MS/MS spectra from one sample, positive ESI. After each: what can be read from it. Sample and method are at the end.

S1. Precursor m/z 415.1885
415.1889 : 100 C18H36N2NaOS3+ (precursor);
413.2624 : 9;
375.2668 : 4;
335.2854 : 3;
301.1448 : 4;
300.1360 : 3;
174.1086 : 4;
172.1152 : 22 C9H18NS+;
160.1222 : 4;
116.0528 : 20 C5H10NS+
Result: Ion C18H36N2NaOS3+, likely [M+Na]+ of C18H36N2OS3; structure open. Another ion of the same compound would help confirm this. Retention time: 9.0 min.

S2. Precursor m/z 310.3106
310.3101 : 100 C20H40NO+ (precursor);
294.2839 : 8;
293.2831 : 23 C20H37O+ (NH3 lost);
275.2715 : 13 C20H35+ (H2O + NH3 lost);
240.2294 : 5;
177.1642 : 6;
153.1265 : 5 C10H17O+;
135.1141 : 6;
114.0928 : 6;
109.0994 : 5
Result: Likely the lipid FA 20:1 amide (C20H39NO, [M+H]+). Retention time: 9.0 min.

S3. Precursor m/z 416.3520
416.3511 : 69 C27H46NO2+ (precursor);
399.3215 : 7;
275.2354 : 14 C19H31O+;
191.1794 : 13 C14H23+;
173.1277 : 9;
159.1176 : 8 C12H15+;
143.1285 : 15;
142.1228 : 100 C8H16NO+;
124.1111 : 9 C8H14N+;
107.0819 : 12
Result: Ion C27H46NO2+, likely [M+H]+ of C27H45NO2; structure open. Retention time: 9.4 min.
Structure candidates for C27H45NO2 [M+H]+, most likely first: Tomatidine, CC1CCC2(NC1)OC1CC3C4CCC5CC(O)CCC5(C)C4CCC3(C)C1C2C, p=0.08; CC(C1=NCC(C)(O)CC1)C1CCC2C3CCC4CC(O)CCC4(C)C3CCC12C (in silico), p=0.06; none of these, p=0.86

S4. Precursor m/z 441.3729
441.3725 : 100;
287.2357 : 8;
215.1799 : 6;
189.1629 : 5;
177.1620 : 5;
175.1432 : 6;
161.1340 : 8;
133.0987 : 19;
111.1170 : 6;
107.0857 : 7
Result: The ion is C30H49O2+. Retention time: 9.4 min.

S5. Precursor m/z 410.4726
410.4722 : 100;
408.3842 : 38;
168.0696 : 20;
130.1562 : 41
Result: Ion formula probably C28H60N+. Retention time: 9.7 min.

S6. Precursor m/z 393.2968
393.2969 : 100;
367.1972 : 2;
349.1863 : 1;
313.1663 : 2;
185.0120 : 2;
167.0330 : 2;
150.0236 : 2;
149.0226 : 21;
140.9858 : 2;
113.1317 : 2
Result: The ion is C22H42NaO4+. Another ion of the same compound would help confirm this. Retention time: 9.9 min.

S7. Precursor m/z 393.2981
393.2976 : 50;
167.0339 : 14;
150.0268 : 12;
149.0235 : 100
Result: Ion C22H42NaO4+, likely [M+Na]+ of C22H42O4; structure open. Retention time: 10.0 min.

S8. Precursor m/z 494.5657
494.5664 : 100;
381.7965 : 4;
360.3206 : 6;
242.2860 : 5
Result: The ion is C34H72N+. This scan alone may not settle the call. Retention time: 10.1 min.

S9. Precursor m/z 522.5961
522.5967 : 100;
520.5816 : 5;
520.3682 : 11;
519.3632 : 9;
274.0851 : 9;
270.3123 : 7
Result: Ion formula probably C36H76N+. Retention time: 10.2 min.

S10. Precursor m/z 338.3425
338.3419 : 100 C22H44NO+ (precursor);
322.3216 : 6;
321.3152 : 28 C22H41O+ (NH3 lost);
303.3062 : 19 C22H39+ (H2O + NH3 lost);
240.2345 : 7;
226.2150 : 6 C14H28NO+;
149.1330 : 9 C11H17+;
135.1179 : 6;
107.0862 : 6 C8H11+;
95.0873 : 6
Result: A weak lead: FA 22:1 amide, C22H43NO, [M+H]+. Retention time: 10.3 min.

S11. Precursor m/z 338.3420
338.3415 : 100 C22H44NO+ (precursor);
322.3211 : 6;
321.3140 : 28 C22H41O+ (NH3 lost);
303.3048 : 17 C22H39+ (H2O + NH3 lost);
282.2783 : 5 C18H36NO+ (C4H8 lost);
247.2399 : 5;
149.1301 : 6;
135.1172 : 8 C10H15+;
128.1070 : 5 C7H14NO+;
91.0537 : 5 C7H7+
Result: A weak lead: FA 22:1 amide, C22H43NO, [M+H]+. Retention time: 10.4 min.

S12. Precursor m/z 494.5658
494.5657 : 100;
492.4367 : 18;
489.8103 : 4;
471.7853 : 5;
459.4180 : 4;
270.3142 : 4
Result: Ion formula probably C34H72N+. Retention time: 10.5 min.

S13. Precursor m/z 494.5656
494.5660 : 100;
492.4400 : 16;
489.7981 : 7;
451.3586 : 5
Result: Ion formula probably C34H72N+. Retention time: 10.6 min.

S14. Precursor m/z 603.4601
603.4590 : 100 C35H64NaO6+ (precursor);
601.4529 : 3;
348.2191 : 6;
347.2191 : 14 C19H32NaO4+;
347.1858 : 13;
329.2141 : 2;
224.1002 : 3;
223.0969 : 24 C12H15O4+;
222.0849 : 2;
168.0782 : 3 C9H12O3+•
Result: Ion C35H64NaO6+, likely [M+Na]+ of C35H64O6; structure open. This scan alone may not settle the call. Retention time: 10.6 min.
Structure candidates for C35H64O6 [M+Na]+, most likely first: CCCCCCCCCCCCCCCC(=O)OC(C=CC(O)C(=O)CCCCCCCC(=O)OC)CCCCC (in silico), p=0.06; CCCCCCCCCCCCC1OC(C(O)CCCCCCCCCCC(O)CC2=CC(C)OC2=O)CCC1O, p=0.04; none of these, p=0.90

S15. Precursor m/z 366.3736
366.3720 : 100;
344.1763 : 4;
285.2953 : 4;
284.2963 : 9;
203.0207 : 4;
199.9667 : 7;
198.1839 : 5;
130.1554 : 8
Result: Ion formula probably C24H48NO+. Retention time: 10.7 min.

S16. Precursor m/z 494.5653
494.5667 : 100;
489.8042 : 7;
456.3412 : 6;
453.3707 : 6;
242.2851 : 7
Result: The ion is C34H72N+. Retention time: 10.7 min.

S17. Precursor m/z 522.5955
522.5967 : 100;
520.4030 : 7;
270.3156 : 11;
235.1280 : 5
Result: Ion formula probably C36H76N+. Retention time: 10.7 min.

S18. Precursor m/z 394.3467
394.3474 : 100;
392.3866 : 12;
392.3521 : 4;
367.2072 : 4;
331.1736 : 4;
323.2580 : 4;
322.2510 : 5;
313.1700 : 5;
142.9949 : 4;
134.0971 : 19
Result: Likely DODPA, CC(C)(C)CC(C)(C)c1ccc(Nc2ccc(C(C)(C)CC(C)(C)C)cc2)cc1 (C28H43N, [M+H]+). Retention time: 11.0 min.

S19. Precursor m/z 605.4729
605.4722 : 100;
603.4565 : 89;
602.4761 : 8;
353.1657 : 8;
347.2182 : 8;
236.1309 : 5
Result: Ion formula probably C35H66NaO6+. This scan alone may not settle the call. Retention time: 11.4 min.

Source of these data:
Species: Cyanobacteria
MS platform: maXis
Data set: Cyanobacteria Plate 32 33 34
Repository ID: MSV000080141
